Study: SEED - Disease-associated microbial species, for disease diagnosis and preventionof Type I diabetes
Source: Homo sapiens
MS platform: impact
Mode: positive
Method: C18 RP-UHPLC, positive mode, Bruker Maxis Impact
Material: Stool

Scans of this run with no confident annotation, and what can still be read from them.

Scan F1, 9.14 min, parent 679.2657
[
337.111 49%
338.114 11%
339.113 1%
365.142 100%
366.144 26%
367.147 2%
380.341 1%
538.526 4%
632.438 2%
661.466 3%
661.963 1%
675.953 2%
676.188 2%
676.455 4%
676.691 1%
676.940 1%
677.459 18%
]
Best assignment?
Candidate ion formulas, none certain: C33H43O15+ 0.11.

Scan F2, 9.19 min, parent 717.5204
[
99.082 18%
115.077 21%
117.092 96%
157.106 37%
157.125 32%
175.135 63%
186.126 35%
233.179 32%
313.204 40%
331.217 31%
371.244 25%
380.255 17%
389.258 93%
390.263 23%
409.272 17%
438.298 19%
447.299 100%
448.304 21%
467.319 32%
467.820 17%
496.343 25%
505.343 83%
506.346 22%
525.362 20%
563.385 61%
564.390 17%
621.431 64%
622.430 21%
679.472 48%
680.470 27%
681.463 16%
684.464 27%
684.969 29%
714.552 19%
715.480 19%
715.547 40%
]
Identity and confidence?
Fragments with one fitting formula: 117.092 C6H13O2+, 99.082 C6H11O+.

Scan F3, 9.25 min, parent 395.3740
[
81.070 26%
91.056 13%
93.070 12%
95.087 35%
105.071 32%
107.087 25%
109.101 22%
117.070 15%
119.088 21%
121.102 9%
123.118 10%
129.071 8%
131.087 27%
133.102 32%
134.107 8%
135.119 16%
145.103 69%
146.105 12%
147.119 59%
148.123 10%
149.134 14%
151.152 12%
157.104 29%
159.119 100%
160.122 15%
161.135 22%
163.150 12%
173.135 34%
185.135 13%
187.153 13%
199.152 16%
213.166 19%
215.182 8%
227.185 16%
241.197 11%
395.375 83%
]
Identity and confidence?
Fragments with one fitting formula: 149.134 C11H17+, 123.118 C9H15+, 121.102 C9H13+, 107.087 C8H11+, 95.087 C7H11+, 93.070 C7H9+, 81.070 C6H9+.

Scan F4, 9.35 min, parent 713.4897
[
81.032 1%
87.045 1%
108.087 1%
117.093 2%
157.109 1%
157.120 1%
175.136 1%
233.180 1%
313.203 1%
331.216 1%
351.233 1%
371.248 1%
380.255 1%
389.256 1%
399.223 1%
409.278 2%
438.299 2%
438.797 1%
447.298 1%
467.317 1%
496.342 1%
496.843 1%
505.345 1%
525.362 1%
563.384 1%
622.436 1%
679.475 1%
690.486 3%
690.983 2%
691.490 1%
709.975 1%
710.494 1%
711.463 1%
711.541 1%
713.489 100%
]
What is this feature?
Fragments with one fitting formula: 117.093 C6H13O2+, 87.045 C4H7O2+.

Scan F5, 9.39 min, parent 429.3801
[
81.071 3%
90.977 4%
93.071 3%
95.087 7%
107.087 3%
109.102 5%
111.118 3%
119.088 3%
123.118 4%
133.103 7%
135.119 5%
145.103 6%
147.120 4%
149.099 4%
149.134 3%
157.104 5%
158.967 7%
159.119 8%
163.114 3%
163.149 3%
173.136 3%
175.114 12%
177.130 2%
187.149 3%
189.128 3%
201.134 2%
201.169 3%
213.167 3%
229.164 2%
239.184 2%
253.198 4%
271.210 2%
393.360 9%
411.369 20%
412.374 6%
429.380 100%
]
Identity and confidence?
Neutral losses: H2O to 411.369, 2 H2O to 393.360. Fragments with one fitting formula: 163.149 C12H19+, 149.134 C11H17+, 123.118 C9H15+, 111.118 C8H15+, 109.102 C8H13+, 107.087 C8H11+, 93.071 C7H9+, 81.071 C6H9+.

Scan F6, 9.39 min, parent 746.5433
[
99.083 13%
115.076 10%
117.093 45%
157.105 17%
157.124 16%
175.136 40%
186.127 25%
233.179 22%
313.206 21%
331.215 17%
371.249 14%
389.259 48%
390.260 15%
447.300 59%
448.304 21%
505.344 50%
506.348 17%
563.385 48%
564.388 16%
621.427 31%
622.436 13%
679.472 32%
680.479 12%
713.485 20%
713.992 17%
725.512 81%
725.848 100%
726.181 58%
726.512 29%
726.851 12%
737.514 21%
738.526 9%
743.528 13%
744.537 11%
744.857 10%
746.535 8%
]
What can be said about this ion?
Fragments with one fitting formula: 157.124 C9H17O2+, 117.093 C6H13O2+.

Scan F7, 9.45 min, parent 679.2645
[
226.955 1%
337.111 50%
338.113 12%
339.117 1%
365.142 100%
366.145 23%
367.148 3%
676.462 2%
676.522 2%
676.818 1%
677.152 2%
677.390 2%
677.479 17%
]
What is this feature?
Candidate ion formulas, none certain: C33H43O15+ 0.20.

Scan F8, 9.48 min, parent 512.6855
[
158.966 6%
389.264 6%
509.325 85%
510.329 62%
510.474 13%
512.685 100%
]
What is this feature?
Likely inorganic or metal-containing ion. This scan alone may not settle the call.

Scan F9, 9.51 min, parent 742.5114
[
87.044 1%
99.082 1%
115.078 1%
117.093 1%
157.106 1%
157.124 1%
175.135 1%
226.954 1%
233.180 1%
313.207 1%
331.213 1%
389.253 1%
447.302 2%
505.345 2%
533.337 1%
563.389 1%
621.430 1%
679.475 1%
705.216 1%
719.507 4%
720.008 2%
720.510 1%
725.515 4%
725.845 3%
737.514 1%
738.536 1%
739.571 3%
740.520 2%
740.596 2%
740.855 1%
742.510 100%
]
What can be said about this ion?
Fragments with one fitting formula: 99.082 C6H11O+, 87.044 C4H7O2+.

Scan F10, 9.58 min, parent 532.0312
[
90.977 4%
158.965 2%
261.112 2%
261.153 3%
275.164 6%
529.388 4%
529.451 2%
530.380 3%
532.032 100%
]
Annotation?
Likely inorganic or metal-containing ion. This scan alone may not settle the call.

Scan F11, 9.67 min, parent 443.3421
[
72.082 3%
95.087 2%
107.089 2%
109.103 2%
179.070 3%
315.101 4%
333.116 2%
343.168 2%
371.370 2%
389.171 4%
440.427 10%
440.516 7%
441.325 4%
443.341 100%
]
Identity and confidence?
Fragments with one fitting formula: 95.087 C7H11+, 72.082 C4H10N+.

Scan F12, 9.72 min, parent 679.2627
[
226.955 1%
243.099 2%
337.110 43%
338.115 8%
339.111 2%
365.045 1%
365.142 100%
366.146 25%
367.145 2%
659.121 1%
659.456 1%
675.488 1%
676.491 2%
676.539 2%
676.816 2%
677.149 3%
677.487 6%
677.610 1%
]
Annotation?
Candidate ion formulas, none certain: C33H43O15+ 0.38.

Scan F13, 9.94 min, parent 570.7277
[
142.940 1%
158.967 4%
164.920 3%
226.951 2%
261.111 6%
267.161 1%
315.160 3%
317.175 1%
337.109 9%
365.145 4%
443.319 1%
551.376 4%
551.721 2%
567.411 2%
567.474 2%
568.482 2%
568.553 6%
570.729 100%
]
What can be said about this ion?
Likely inorganic or metal-containing ion. This scan alone may not settle the call.

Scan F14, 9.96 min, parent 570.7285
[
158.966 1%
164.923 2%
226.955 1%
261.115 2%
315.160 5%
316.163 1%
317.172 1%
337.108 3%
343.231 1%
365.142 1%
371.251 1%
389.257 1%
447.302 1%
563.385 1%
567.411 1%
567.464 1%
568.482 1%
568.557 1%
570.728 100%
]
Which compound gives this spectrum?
Likely inorganic or metal-containing ion. This scan alone may not settle the call.

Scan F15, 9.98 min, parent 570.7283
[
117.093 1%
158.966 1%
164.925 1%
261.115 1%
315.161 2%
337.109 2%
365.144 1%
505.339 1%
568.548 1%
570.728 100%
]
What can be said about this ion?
Likely inorganic or metal-containing ion. This scan alone may not settle the call.

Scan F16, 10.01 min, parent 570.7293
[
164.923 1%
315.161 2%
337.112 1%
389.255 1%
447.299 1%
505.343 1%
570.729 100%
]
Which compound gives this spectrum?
Likely inorganic or metal-containing ion. This scan alone may not settle the call.
